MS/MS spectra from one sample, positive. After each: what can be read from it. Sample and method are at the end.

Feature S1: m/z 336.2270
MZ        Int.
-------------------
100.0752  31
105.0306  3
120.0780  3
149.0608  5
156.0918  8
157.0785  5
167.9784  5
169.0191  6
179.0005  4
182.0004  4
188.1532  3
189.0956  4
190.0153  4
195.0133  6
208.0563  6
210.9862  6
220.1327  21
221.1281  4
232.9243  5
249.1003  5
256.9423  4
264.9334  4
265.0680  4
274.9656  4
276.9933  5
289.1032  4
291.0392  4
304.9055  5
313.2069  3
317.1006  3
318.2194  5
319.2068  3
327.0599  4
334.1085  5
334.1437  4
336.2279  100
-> Best ion formula, uncertain: C18H30N3O3+. This scan alone may not settle the call. It comes off at 1.4 min.

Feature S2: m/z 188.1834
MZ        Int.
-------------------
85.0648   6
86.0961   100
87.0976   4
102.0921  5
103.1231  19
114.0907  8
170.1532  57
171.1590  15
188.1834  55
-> Unassigned. It comes off at 1.2 min.

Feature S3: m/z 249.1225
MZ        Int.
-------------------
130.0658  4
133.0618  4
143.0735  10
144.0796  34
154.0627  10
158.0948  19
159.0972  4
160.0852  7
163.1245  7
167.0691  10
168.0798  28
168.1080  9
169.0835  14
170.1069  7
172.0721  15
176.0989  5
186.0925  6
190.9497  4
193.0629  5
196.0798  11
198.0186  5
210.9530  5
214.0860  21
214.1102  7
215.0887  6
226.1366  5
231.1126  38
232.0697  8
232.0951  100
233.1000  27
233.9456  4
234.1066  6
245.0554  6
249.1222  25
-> Ion C13H17N2O3+, likely [M+H]+ of C13H16N2O3; structure open. It comes off at 1.2 min.
Peak formulas, by exact mass: 130.0658: C9H8N+; 144.0796: C10H10N+; 158.0948: C11H12N+; 167.0691: C9H11O3+; 168.0798: C12H10N+; 214.0860: C13H12NO2+; 231.1126: C13H15N2O2+; 232.0951: C13H14NO3+; 249.1222: C13H17N2O3+ precursor

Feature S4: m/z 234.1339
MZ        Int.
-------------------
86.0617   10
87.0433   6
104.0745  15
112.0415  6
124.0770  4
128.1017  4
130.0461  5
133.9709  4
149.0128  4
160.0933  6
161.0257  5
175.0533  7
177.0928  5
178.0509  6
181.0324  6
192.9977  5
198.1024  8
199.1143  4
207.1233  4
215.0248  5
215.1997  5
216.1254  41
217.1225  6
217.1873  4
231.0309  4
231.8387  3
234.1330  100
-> Best ion formula, uncertain: C10H20NO5+. It comes off at 1.2 min.

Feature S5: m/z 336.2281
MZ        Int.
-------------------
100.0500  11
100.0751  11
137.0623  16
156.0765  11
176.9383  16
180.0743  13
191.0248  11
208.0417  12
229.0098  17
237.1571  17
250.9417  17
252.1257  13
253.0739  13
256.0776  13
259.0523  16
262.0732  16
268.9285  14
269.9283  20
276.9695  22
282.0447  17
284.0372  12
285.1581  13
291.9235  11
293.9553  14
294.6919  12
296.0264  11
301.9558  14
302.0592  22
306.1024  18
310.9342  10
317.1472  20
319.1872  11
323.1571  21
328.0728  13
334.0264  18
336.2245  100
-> Best ion formula, uncertain: C18H30N3O3+. This scan alone may not settle the call. Some main peaks are unassigned, so the spectrum may be mixed. It comes off at 1.4 min.

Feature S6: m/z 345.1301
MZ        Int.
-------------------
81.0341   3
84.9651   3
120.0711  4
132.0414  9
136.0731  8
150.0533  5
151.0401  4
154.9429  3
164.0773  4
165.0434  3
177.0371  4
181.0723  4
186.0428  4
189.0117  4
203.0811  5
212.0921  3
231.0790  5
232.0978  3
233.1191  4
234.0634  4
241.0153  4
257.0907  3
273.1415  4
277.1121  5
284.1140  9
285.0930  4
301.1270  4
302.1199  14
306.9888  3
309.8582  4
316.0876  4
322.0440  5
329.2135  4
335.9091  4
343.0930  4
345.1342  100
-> Ranked ion formulas (unconfirmed): C14H21N2O8+ (63% of fragment height). Low-mass fragments fit 81.0341 C5H5O+. It comes off at 1.0 min.

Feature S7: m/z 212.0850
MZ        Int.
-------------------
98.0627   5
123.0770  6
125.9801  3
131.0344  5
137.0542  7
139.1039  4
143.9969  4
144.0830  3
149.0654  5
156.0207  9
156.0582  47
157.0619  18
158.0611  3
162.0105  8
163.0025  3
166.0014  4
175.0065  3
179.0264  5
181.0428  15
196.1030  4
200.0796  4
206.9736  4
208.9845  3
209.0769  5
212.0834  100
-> Mass differences fit CH5N to 181.0428, C4H8 to 156.0207. It comes off at 1.2 min.

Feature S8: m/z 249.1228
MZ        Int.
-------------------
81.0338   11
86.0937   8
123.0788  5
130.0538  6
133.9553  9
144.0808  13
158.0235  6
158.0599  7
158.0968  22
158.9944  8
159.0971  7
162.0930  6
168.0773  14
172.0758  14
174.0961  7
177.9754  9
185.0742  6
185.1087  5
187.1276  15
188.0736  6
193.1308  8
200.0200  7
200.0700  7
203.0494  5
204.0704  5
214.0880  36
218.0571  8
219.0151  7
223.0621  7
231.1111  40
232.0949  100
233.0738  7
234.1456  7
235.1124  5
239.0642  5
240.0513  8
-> Ion C13H17N2O3+, likely [M+H]+ of C13H16N2O3; structure open. It comes off at 1.2 min.
Peak formulas, by exact mass: 81.0338: C5H5O+; 123.0788: C8H11O+; 144.0808: C10H10N+; 158.0599: C10H8NO+; 158.0968: C11H12N+; 172.0758: C11H10NO+; 200.0700: C12H10NO2+; 231.1111: C13H15N2O2+; 232.0949: C13H14NO3+
Structure candidates for C13H16N2O3 [M+H]+, most likely first: 2-amino-3-[2-(2-hydroxyethyl)-1H-indol-3-yl]propanoic acid, NC(Cc1c(CCO)[nH]c2ccccc12)C(=O)O (0.14); other (0.86)

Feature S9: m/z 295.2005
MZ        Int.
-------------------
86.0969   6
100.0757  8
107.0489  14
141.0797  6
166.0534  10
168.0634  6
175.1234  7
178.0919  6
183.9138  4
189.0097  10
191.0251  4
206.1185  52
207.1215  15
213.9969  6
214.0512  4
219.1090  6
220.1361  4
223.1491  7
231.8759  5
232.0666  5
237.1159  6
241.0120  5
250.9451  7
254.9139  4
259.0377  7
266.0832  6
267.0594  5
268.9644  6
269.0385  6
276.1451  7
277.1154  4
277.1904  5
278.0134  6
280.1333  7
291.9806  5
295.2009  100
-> Best ion formula, uncertain: C16H27N2O3+. This scan alone may not settle the call. It comes off at 1.0 min.

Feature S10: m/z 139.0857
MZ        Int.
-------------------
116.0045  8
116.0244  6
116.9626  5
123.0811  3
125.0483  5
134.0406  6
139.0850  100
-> Best ion formula, uncertain: C7H11N2O+. This scan alone may not settle the call. It comes off at 1.3 min.

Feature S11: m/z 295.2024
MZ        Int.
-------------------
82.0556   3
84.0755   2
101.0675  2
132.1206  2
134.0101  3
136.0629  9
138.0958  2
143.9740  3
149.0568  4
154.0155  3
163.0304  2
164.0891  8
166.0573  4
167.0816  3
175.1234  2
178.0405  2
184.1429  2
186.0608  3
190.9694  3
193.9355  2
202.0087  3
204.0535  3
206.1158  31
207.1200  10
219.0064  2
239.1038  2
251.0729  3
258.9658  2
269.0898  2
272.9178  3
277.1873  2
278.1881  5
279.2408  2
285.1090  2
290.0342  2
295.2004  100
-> Ion C16H27N2O3+, likely [M+H]+ of C16H26N2O3; structure open. It comes off at 1.1 min.
Peak formulas, by exact mass: 167.0816: C8H11N2O2+; 175.1234: C11H15N2+; 206.1158: C12H16NO2+; 295.2004: C16H27N2O3+ precursor

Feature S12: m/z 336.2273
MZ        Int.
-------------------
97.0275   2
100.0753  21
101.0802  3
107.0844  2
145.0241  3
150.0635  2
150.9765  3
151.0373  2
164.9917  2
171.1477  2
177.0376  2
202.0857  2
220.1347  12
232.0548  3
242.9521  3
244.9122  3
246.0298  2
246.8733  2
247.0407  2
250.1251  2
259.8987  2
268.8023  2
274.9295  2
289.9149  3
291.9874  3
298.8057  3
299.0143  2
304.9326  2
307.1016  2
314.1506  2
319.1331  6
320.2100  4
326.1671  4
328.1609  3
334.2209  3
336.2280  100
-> Best ion formula, uncertain: C18H30N3O3+. This scan alone may not settle the call. It comes off at 1.4 min.

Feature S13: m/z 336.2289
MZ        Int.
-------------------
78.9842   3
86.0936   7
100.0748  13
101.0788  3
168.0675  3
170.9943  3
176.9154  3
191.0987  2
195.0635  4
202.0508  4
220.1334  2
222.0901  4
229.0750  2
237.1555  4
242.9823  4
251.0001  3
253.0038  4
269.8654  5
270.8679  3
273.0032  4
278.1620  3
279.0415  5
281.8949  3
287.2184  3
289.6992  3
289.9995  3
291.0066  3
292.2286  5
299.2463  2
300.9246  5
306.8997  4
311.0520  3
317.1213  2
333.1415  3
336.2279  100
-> Best ion formula, uncertain: C18H30N3O3+. This scan alone may not settle the call. It comes off at 1.4 min.

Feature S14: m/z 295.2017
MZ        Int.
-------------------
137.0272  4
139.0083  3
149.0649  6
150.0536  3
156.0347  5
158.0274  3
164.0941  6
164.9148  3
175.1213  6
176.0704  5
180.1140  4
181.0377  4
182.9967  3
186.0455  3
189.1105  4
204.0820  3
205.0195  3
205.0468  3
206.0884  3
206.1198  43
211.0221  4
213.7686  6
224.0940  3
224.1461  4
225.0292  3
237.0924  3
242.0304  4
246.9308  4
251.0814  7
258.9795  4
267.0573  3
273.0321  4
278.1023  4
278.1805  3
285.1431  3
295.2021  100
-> Best ion formula, uncertain: C16H27N2O3+. This scan alone may not settle the call. It comes off at 1.0 min.

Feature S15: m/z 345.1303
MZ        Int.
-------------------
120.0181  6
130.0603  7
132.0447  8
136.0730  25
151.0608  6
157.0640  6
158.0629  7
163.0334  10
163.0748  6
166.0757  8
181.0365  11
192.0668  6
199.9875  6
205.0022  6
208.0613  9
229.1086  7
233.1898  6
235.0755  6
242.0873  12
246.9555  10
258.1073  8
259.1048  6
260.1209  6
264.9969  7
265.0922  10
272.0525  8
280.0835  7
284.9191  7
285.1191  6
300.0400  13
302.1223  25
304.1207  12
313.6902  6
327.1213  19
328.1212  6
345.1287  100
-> Mass differences fit HNCO to 302.1223. It comes off at 1.1 min.

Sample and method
Organism: Homo sapiens
Acquired on: impact
This injection: material: feces; time: day 18; clinical group: healthy; extract: ethanol-water (9:1); method: C18 reverse phase, ESI positive, Maxis Impact HD
Study: Malawi Legume Study
